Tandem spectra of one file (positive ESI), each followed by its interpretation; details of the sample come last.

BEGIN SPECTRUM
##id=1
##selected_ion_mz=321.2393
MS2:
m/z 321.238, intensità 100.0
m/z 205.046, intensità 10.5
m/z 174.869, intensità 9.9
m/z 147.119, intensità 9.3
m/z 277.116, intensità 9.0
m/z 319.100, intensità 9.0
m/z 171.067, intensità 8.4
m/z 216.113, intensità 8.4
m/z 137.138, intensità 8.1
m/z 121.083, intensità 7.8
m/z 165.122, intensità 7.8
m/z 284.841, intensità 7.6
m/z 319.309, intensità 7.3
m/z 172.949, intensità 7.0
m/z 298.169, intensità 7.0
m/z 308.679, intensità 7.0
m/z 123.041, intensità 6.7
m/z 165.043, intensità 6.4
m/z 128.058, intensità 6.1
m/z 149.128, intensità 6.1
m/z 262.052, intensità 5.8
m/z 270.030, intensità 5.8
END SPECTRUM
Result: The ion is C18H34NaO3+. Another ion of the same compound would help confirm this. Observed at 7.4 min.

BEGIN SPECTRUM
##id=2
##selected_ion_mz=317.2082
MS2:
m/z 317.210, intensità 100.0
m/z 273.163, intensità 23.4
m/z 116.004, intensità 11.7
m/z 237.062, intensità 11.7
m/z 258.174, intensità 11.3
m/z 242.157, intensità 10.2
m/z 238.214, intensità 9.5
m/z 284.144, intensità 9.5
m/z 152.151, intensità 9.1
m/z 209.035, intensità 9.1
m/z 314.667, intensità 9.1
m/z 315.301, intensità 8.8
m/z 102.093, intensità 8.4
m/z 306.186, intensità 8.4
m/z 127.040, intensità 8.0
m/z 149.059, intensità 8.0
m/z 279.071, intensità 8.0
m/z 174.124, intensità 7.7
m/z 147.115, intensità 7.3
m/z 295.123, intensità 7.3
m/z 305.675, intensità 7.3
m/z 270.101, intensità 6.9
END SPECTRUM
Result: The ion is C18H30NaO3+. Another ion of the same compound would help confirm this. Observed at 7.5 min.

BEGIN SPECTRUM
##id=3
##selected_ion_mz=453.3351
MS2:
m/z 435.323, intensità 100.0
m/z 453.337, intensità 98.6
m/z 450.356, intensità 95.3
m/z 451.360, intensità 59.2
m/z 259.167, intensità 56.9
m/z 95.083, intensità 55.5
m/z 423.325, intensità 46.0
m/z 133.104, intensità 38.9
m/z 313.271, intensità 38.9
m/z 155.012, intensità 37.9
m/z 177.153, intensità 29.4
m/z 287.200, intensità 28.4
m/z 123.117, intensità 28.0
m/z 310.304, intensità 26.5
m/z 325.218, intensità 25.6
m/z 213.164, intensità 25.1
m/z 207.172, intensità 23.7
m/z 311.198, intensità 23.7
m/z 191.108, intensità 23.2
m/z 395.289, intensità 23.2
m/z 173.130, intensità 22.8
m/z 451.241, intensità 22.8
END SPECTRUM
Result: Losses from the precursor: H2O to 435.323. Main product ions: 435.323 C30H43O2+, 423.325 C29H43O2+, 259.167 C17H23O2+. Best ion formula, uncertain: C30H45O3+. Observed at 7.5 min.

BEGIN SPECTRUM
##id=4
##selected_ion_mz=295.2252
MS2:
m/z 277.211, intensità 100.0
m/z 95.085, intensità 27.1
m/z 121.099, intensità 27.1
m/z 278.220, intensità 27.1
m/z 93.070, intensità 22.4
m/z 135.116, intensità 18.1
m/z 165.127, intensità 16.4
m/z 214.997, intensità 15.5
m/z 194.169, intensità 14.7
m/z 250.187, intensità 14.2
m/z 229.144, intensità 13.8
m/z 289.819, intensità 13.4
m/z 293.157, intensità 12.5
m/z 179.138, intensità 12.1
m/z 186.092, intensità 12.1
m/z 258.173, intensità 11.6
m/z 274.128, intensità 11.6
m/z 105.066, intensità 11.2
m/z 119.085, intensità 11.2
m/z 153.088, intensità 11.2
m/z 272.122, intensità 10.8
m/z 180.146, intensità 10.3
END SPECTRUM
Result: The ion is C18H31O3+. A better scan would help confirm this. Observed at 7.5 min.

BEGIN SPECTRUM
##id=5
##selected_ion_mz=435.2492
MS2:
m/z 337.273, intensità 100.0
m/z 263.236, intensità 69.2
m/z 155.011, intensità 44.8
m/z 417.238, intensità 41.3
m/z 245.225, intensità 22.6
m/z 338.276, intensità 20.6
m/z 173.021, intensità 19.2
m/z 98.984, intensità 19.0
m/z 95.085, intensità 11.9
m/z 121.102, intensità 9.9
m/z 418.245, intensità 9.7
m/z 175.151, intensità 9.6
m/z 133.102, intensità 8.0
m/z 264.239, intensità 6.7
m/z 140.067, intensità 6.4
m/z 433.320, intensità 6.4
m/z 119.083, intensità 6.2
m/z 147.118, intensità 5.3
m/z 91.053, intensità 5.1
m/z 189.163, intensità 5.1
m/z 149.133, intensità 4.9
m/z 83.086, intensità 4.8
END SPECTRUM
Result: Losses from the precursor: H2O to 417.238. A weak lead: LPA 18:2, C21H39O7P, [M+H]+. A better scan would help confirm this. Estimated probability 0.51. Observed at 7.5 min.

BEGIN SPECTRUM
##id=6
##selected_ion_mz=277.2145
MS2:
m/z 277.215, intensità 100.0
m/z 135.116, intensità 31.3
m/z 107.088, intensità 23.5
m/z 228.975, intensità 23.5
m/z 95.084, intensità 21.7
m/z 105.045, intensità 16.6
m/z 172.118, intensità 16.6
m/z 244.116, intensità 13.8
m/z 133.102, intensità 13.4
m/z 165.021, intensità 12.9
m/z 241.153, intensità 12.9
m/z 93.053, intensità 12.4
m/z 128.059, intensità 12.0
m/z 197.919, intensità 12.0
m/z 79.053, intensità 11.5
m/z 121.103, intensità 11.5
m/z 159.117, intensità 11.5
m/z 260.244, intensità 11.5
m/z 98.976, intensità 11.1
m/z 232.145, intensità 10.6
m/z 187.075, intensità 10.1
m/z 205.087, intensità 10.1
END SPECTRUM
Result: Best ion formula, uncertain: C18H29O2+. A better scan would help confirm this. Some main peaks are unassigned, so the spectrum may be mixed. Observed at 7.5 min.

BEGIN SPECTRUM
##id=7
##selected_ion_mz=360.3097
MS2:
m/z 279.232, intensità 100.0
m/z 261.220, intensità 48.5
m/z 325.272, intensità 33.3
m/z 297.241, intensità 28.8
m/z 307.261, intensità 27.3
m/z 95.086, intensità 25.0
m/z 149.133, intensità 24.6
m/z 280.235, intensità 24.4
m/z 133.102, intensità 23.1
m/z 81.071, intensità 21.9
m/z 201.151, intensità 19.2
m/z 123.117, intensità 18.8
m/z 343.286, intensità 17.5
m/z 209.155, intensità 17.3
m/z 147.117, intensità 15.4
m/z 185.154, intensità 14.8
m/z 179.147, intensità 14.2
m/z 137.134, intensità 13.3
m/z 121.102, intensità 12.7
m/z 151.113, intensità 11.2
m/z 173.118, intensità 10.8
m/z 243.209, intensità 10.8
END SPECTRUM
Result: Losses from the precursor: H2O + NH3 to 325.272. Ion C20H42NO4+, likely [M+NH4]+ of C20H38O4; structure open. Estimated probability 0.88. Observed at 7.6 min.

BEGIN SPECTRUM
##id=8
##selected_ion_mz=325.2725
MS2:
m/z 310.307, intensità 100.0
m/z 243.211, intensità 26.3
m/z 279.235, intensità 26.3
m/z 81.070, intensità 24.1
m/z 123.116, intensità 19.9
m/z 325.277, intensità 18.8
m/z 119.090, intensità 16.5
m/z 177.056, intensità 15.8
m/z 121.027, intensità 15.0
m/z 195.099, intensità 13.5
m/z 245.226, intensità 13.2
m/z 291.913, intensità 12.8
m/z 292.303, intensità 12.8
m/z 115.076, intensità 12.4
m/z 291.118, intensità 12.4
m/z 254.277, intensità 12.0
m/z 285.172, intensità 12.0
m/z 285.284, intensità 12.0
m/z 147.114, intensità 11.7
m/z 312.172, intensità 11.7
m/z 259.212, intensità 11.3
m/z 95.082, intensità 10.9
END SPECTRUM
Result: The ion is C20H37O3+. A better scan would help confirm this. Some main peaks are unassigned, so the spectrum may be mixed. Observed at 7.6 min.

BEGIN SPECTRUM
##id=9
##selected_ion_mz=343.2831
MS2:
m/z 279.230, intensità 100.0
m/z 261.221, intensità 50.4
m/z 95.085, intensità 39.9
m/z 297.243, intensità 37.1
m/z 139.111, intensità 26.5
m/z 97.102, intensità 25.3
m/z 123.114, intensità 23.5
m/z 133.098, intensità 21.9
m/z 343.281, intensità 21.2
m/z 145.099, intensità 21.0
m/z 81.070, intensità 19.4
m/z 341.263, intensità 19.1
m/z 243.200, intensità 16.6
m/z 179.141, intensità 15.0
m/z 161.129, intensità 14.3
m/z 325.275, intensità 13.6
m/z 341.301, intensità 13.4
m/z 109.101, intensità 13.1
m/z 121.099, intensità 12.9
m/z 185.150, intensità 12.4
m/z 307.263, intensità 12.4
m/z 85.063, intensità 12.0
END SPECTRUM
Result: Ion C20H39O4+, likely [M+H]+ of C20H38O4; structure open. Class: Fatty Acyls. Estimated probability 0.76. Observed at 7.6 min.

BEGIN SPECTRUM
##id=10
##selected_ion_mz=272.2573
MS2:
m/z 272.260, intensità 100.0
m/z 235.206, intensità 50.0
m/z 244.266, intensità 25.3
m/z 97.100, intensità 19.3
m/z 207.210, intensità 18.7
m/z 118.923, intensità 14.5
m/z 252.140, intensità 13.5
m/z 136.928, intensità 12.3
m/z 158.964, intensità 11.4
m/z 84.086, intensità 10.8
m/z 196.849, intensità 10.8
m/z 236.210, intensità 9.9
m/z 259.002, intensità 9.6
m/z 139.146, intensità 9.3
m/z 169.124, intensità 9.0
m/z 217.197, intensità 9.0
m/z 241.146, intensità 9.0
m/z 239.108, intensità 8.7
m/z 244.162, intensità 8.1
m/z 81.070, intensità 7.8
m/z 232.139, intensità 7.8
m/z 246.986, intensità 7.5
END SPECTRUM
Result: Low-mass fragments fit 97.100 C7H13+. Observed at 7.7 min.

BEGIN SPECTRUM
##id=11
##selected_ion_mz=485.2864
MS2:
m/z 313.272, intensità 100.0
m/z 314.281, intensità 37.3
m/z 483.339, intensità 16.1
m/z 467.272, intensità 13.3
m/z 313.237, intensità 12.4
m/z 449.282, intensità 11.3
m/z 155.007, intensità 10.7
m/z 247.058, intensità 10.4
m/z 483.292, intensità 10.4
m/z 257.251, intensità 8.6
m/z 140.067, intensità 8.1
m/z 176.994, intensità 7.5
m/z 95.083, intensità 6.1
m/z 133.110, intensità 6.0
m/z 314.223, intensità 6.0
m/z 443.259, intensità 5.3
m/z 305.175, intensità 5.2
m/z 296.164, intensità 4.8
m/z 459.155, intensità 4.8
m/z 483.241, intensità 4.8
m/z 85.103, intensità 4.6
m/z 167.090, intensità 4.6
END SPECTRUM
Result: Losses from the precursor: H2O to 467.272. Fragments: 467.272 C22H44O8P+, 313.272 C19H37O3+, 313.237 C18H33O4+, 176.994 C5H6O5P+. Probably LPG 16:0, C22H45O9P, as [M+H]+. Estimated probability 0.75. Observed at 7.7 min.

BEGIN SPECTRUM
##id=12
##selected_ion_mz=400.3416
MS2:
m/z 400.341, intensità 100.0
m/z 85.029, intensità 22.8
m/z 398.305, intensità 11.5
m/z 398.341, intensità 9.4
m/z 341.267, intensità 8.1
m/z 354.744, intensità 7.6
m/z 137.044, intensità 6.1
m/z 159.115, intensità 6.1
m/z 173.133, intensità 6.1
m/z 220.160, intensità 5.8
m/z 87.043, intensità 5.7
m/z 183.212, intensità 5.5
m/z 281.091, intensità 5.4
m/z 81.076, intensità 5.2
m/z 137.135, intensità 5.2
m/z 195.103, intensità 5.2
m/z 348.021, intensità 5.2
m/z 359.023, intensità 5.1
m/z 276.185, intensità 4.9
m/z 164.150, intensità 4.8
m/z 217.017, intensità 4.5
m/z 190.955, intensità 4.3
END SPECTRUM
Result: Losses from the precursor: C3H9N to 341.267. Best ion formula, uncertain: C23H46NO4+. Observed at 7.7 min.

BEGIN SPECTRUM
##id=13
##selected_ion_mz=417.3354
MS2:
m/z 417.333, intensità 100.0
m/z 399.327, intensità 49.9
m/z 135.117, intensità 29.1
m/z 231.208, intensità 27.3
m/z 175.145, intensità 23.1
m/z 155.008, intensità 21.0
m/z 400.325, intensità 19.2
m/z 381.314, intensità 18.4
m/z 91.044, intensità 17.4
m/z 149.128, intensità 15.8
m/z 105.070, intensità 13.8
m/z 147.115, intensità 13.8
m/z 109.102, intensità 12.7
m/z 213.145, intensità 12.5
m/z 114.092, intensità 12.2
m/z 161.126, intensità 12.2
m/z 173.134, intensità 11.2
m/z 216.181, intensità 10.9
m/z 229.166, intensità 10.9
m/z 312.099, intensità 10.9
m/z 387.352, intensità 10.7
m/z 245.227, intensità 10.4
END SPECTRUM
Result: Losses from the precursor: 2 H2O to 381.314. The ion is C27H45O3+. Observed at 7.7 min.

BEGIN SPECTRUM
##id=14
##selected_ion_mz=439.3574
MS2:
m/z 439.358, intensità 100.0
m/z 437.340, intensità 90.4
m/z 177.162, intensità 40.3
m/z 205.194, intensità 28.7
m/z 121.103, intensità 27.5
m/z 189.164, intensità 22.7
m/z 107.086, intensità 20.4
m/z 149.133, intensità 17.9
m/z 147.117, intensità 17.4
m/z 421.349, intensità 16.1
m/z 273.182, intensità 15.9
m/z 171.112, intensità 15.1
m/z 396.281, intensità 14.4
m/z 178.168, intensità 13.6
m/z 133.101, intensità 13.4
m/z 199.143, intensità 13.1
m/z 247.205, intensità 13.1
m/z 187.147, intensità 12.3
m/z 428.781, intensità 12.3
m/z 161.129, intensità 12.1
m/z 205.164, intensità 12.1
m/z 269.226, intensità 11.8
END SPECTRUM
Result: Main product ions: 205.194 C15H25+, 189.164 C14H21+, 177.162 C13H21+, 149.133 C11H17+, 147.117 C11H15+, 107.086 C8H11+. The ion is C30H47O2+. Observed at 7.7 min.

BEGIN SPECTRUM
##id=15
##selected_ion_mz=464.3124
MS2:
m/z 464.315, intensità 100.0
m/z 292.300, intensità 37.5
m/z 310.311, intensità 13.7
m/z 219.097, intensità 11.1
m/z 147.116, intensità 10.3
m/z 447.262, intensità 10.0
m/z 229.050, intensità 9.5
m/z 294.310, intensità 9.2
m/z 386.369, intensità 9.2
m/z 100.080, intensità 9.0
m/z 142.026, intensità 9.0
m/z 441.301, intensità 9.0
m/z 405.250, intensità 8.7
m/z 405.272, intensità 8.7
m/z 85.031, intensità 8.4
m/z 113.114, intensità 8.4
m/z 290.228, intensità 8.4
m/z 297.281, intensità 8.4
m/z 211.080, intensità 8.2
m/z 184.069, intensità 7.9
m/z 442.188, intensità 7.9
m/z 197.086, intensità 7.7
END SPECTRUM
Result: The ion is C23H47NO6P+. A better scan would help confirm this. Observed at 7.7 min.

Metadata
Organism: Mus musculus
MS platform: maXis
Preparation in this study: Tissue and biofluid extracts analysed by LC-MS/MS on a Bruker maXis qTOF; dilution series and pooled mixes included as quality controls.
Material: feces
Project: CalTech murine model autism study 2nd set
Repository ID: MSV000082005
